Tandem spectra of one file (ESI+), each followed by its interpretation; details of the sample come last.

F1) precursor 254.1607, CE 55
- ++++, 70-100%: 195.1126 [C10H15N2O2+ (CH5N3 lost)]
- +++, 30-70%: 70.0658 [C4H8N+]; 98.0603 [C5H8NO+]; 125.0709 [C6H9N2O+]; 167.1178 [C9H15N2O+ (C2H5N3O lost)]
- ++, 10-30%: 176.0133; 194.1285 [C10H16N3O+ (CH4N2O lost)]; 203.0240
- +, 0-10%: 55.0186 [C3H3O+]; 78.9977; 97.0080; 97.0764 [C5H9N2+]; 122.0964 [C8H12N+]; 166.1335 [C9H16N3+ (C2H4N2O2 lost)]; 168.1213; 194.0235; 196.1155; 231.0186; 254.1620 [C11H20N5O2+ precursor]
Which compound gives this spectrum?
Tentatively Verpacamide A, NC(N)=NCCCC1NC(=O)C2CCCN2C1=O or a related isomer (C11H19N5O2, [M+H]+). Retention time: 67 s.
Ranked candidates for C11H19N5O2 [M+H]+: Verpacamide A, NC(N)=NCCCC1NC(=O)C2CCCN2C1=O: 0.64 | something else: 0.36

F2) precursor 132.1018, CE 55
- ++++, 70-100%: 86.0969 [C5H12N+ (CH2O2 lost)]
- ++, 10-30%: 69.0706 [C5H9+ (CH5NO2 lost)]
- +, 0-10%: 87.1002; 89.1157
Annotation?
Tentatively Leucine, CC(C)CC(N)C(=O)O or a related isomer (C6H13NO2, [M+H]+). Retention time: 66 s.
Ranked candidates for C6H13NO2 [M+H]+: Leucine, CC(C)CC(N)C(=O)O: 0.61 | Isoleucine, CCC(C)C(N)C(=O)O: 0.05 | something else: 0.34

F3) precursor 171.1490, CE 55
- ++++, 70-100%: 58.0660 [C3H8N+]; 72.0451 [C3H6NO+ (C6H13N lost)]
- +++, 30-70%: 55.0551 [C4H7+]; 89.0714 [C3H9N2O+ (C6H10 lost)]
- ++, 10-30%: 83.0861 [C6H11+ (C3H8N2O lost)]; 96.0812 [C6H10N+ (C3H9NO lost)]; 171.1492 [C9H19N2O+ precursor]
- +, 0-10%: 69.0706 [C5H9+]; 72.0817; 82.0655; 84.0449; 153.1388; 154.1223 [C9H16NO+ (NH3 lost)]
What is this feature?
Likely formula C9H18N2O ([M+H]+, ion C9H19N2O+). Retention time: 69 s.
Ranked candidates for C9H18N2O [M+H]+: CC1(C)CC(=NO)CC(C)(C)N1: 0.10 | something else: 0.90

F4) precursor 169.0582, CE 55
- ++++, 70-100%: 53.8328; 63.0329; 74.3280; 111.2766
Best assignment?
Composition C5H10N2NaO3+; not identified further. Another ion of the same compound would help confirm this. Much of the strong signal is not assigned to this ion. Retention time: 72 s.

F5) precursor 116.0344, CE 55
- ++++, 70-100%: 60.0088 [CH2NO2+ (C3H4O lost)]; 70.0294 [C3H4NO+ (CH2O2 lost)]; 88.0398 [C3H6NO2+ (CO lost)]; 116.0343 [C4H6NO3+ precursor]
- +++, 30-70%: 55.0187 [C3H3O+ (CH3NO2 lost)]; 56.0139 [C2H2NO+ (C2H4O2 lost)]; 75.0267; 93.0370
- +, 0-10%: 54.0346 [C3H4N+ (CH2O3 lost)]; 55.0551; 59.0499; 60.0452; 70.0658; 87.0445
Best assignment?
Likely formula C4H5NO3 ([M+H]+, ion C4H6NO3+). Retention time: 66 s.
Ranked candidates for C4H5NO3 [M+H]+: N-Hydroxysuccinimide, O=C1CCC(=O)N1O: 0.08 | 5-hydroxyiminooxolan-2-one, O=C1CCC(=NO)O1: 0.03 | something else: 0.89

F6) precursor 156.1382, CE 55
- ++++, 70-100%: 58.0660 [C3H8N+ (C6H10O lost)]
- +, 0-10%: 55.0551; 83.0497 [C5H7O+ (C4H11N lost)]
What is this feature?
[M+H]+ of C9H17NO, probably Triacetonamine, CC1(C)CC(=O)CC(C)(C)N1. Retention time: 67 s.
Ranked candidates for C9H17NO [M+H]+: Triacetonamine, CC1(C)CC(=O)CC(C)(C)N1: 0.85 | something else: 0.15

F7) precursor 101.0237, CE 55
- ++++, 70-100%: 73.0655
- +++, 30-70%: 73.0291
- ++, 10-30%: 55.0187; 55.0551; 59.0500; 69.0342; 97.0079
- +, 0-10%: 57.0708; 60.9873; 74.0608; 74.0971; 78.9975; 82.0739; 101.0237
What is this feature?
Mass differences fit CO to 73.0291. The spectrum may be mixed. Retention time: 70 s.

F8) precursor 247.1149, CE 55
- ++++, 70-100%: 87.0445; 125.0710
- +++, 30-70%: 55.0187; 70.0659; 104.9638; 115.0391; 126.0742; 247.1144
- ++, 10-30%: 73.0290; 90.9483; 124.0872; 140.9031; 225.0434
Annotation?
Low-mass fragments fit 125.0710 C6H9N2O+, 124.0872 C6H10N3+. Retention time: 71 s.

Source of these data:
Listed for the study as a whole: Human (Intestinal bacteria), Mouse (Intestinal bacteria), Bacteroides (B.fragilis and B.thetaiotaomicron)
Acquired on: Thermo Q-Exactive HF
Preparation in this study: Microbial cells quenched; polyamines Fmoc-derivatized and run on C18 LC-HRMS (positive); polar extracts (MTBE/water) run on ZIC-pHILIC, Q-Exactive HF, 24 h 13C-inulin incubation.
Method: Fmoc-derivatization-LC-HRMS
Time: 24 h
Material: microbial cells
Treatment: 13C-labelled inulin tracer
Sample metadata: sample source: Human feces
Study: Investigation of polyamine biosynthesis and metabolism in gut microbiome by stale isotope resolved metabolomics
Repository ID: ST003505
